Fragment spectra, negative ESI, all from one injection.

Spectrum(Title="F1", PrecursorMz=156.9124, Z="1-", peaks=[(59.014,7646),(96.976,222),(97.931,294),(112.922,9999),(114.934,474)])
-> Neutral losses: CO2 to 112.922. Formula: undetermined. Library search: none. Elutes at 530 s. Collision energy 35.

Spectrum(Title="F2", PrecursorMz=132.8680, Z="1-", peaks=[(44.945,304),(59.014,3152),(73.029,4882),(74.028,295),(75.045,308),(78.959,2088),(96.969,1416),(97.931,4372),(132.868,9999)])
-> Formula: undetermined. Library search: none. Elutes at 527 s. Collision energy 35.

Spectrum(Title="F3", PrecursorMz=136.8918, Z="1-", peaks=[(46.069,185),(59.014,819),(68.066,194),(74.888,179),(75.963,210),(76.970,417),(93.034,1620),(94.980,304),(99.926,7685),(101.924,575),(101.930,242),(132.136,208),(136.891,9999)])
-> Formula: undetermined. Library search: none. Elutes at 525 s. Collision energy 35.

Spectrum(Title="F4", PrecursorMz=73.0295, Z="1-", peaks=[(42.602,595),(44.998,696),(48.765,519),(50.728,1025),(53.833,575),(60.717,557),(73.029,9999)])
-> The ion is C3H5O2-. A better scan would help confirm this. The spectrum may be mixed. Elutes at 528 s. Collision energy 35.

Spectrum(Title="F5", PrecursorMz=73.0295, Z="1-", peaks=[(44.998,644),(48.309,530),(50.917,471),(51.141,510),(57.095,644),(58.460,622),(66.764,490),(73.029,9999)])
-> The ion is C3H5O2-. A better scan would help confirm this. Elutes at 533 s. Collision energy 35.

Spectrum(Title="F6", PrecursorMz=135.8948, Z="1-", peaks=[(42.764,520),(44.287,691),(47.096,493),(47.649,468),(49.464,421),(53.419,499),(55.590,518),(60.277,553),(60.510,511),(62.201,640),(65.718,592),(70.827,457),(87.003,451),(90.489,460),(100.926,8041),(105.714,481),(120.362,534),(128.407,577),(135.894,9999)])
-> Likely inorganic or metal-containing ion. A better scan would help confirm this. Elutes at 526 s. Collision energy 35.

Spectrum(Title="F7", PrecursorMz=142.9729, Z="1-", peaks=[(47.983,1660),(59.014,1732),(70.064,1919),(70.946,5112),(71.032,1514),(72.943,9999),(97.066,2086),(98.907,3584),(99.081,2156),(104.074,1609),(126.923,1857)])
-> Likely inorganic or metal-containing ion. Elutes at 525 s. Collision energy 35.

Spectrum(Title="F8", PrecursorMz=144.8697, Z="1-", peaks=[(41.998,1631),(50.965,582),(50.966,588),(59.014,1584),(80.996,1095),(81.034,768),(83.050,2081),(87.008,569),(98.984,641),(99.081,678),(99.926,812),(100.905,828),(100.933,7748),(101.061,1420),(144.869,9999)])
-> Formula: undetermined. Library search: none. Elutes at 532 s. Collision energy 35.

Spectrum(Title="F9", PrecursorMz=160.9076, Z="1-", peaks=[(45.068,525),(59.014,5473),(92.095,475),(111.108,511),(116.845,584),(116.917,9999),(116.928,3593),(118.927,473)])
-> Likely inorganic or metal-containing ion. The spectrum may be mixed. Elutes at 524 s. Collision energy 35.

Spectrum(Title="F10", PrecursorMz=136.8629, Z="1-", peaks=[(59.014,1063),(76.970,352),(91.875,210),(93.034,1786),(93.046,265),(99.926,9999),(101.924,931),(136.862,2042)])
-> Likely inorganic or metal-containing ion. The spectrum may be mixed. Elutes at 527 s. Collision energy 35.

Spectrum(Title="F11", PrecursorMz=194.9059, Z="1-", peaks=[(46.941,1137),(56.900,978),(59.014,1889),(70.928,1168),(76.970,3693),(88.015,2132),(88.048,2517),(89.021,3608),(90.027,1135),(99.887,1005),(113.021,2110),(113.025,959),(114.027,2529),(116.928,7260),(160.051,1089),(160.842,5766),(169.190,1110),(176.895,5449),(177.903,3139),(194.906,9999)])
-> Neutral losses: H2O to 176.895. Formula: undetermined. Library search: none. Elutes at 529 s. Collision energy 35.

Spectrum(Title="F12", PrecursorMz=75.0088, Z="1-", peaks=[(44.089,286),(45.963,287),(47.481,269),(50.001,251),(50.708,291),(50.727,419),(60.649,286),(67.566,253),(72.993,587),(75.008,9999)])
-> C2H3O3-; most likely C2H4O3 as [M-H]-. No structure assigned. Elutes at 526 s. Collision energy 35.

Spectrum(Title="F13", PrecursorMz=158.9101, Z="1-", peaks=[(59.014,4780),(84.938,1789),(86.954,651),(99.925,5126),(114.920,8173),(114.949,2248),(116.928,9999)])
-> Likely inorganic or metal-containing ion. The spectrum may be mixed. Elutes at 531 s. Collision energy 35.

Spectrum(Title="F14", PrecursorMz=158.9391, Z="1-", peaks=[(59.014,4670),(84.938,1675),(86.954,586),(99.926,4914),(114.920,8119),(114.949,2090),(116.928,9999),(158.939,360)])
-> Likely inorganic or metal-containing ion. The spectrum may be mixed. Elutes at 530 s. Collision energy 35.

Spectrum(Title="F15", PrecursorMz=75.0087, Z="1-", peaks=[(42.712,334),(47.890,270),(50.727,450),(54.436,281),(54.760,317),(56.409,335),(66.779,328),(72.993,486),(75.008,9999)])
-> The ion is C2H3O3-. A better scan would help confirm this. Elutes at 530 s. Collision energy 35.

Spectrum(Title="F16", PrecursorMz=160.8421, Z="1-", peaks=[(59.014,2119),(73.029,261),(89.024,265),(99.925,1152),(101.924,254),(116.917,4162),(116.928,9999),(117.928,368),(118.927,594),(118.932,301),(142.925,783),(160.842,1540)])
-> Likely inorganic or metal-containing ion. The spectrum may be mixed. Elutes at 531 s. Collision energy 35.

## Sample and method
Sample origin: Homo sapiens
Mass spectrometer: Thermo Orbitrap Fusion Lumos Tribrid
Preparation in this study: Metabolomics by HILIC and reversed-phase LC-MS on Orbitrap Fusion Lumos, positive and negative ionization modes.
Study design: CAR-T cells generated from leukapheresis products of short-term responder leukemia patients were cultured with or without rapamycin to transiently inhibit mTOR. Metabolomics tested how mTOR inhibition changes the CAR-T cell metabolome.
Sample: method: HILIC negative mode; material: CAR-T cells; health: leukemia, short-term responder to CD19 CAR T therapy; treatment: untreated control
Data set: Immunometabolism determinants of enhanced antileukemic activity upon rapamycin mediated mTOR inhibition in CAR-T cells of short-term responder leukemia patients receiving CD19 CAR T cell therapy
